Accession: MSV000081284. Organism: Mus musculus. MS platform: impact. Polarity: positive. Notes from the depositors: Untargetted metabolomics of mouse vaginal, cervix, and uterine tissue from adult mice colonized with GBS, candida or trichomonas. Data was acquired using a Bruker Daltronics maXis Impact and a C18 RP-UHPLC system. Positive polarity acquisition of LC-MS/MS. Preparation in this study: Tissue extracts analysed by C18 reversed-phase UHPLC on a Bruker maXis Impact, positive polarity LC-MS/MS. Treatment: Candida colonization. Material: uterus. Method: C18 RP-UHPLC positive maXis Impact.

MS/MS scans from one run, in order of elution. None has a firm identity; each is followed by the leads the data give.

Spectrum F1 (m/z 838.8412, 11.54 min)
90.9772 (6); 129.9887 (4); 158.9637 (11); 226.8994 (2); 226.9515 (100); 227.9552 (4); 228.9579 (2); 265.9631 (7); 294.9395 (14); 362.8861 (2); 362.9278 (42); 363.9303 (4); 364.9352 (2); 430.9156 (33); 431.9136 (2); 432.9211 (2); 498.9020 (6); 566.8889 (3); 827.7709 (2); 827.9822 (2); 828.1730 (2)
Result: Reads as salt cluster ion (C12H8O20F6Na11+). Estimated probability 0.89.

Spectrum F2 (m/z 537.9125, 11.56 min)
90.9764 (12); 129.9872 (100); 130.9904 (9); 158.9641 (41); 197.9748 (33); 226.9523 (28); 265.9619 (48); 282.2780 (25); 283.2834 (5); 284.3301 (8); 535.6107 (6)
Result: Reads as inorganic or metal-containing ion. Estimated probability 0.80.

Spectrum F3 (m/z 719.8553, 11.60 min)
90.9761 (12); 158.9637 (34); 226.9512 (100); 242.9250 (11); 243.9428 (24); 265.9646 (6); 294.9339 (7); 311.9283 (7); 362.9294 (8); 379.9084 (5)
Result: Reads as salt cluster ion (C9H9NO21Na11+). Estimated probability 0.83.

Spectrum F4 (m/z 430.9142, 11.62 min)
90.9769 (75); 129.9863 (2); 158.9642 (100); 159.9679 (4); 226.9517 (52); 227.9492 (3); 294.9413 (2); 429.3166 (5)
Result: Reads as salt cluster ion (C6H6O12Na7+). Estimated probability 0.84.

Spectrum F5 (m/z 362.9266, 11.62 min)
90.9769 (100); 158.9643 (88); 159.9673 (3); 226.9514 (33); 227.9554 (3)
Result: Reads as salt cluster ion (C5H5O10Na6+). Estimated probability 0.94.

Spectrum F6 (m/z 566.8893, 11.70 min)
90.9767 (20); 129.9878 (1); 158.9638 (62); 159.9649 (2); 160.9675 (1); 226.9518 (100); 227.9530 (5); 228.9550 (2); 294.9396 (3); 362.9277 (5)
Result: Reads as inorganic or metal-containing ion. Estimated probability 0.80.

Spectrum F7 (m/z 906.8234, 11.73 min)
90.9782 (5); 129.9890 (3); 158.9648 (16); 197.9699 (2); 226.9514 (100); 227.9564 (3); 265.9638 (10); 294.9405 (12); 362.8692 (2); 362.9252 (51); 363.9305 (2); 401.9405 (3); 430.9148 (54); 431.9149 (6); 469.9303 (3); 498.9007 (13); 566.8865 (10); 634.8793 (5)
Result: Reads as salt cluster ion (C13H13O26Na14+). Estimated probability 0.90.

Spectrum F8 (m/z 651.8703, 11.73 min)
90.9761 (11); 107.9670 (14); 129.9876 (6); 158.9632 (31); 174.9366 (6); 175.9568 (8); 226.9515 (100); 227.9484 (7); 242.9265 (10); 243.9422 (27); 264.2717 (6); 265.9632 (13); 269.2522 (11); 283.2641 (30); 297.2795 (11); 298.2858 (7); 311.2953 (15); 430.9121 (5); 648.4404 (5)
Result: Reads as inorganic or metal-containing ion. Estimated probability 0.80.

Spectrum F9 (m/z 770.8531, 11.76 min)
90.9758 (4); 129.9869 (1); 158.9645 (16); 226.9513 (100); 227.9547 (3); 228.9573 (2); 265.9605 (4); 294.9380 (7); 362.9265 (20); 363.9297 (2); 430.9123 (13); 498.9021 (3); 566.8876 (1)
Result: Reads as salt cluster ion (C11H7O18F6Na10+). This scan alone may not settle the call. Estimated probability 0.88.

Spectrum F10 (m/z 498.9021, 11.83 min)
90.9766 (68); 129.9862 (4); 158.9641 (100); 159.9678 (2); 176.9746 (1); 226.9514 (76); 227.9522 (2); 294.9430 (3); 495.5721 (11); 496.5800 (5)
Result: Reads as salt cluster ion (C7H3O10F6Na6+). Estimated probability 0.96.

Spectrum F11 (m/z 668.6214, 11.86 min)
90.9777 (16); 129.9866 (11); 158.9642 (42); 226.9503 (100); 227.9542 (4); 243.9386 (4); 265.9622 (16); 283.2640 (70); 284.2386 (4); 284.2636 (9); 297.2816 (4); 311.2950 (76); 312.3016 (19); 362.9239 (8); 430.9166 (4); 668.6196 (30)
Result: Ion formula probably C41H82NO5+.

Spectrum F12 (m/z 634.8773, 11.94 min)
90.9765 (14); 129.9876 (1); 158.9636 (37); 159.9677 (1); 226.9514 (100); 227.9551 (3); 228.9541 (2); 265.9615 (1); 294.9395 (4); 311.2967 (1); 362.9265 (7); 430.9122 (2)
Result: Reads as inorganic or metal-containing ion. Estimated probability 0.80.

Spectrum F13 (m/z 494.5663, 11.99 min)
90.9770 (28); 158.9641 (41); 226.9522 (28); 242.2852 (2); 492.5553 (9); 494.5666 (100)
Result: Reads as inorganic or metal-containing ion. This scan alone may not settle the call. Estimated probability 0.74.

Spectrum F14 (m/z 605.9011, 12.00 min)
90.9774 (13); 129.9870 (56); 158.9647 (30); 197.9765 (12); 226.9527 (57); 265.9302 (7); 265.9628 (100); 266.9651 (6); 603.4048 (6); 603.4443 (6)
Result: Reads as inorganic or metal-containing ion. Estimated probability 0.80.

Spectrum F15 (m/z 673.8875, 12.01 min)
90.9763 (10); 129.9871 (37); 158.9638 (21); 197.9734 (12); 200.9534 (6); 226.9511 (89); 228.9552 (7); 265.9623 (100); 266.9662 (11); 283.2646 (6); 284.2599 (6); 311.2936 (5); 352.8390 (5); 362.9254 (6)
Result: Reads as inorganic or metal-containing ion. Estimated probability 0.80.

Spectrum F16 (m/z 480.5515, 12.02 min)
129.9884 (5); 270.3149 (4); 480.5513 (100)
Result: Ion formula probably C33H70N+. This scan alone may not settle the call.
